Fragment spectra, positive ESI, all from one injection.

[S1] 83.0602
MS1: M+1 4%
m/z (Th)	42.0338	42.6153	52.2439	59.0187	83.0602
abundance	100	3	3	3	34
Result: Ion formula C4H7N2+; adduct and structure open. This scan alone may not settle the call. RT 595 s. Collision energy 50.
Assigned peaks: 83.0602: C4H7N2+ (precursor); 42.0338: C2H4N+ (loss of C2H3N)

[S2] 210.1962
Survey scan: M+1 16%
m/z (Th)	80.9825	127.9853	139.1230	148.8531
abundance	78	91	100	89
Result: Ion formula probably C12H24N3+. This scan alone may not settle the call. Much of the strong signal is not assigned to this ion. RT 594 s. Collision energy 50.

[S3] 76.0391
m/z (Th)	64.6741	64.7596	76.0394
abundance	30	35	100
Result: Ion formula probably C2H6NO2+. This scan alone may not settle the call. RT 594 s. Collision energy 50.

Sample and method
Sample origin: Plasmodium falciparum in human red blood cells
Mass spectrometer: Thermo Orbitrap Exploris 240
Sample: material: red blood cells; dose: 41 µM; health: infected; strain: PfD7-GFP; time: 12 h; chromatography: HILIC; Atlantis Premier BEH Z-HILIC (100 x 2.1mm, 1.7um)
Study: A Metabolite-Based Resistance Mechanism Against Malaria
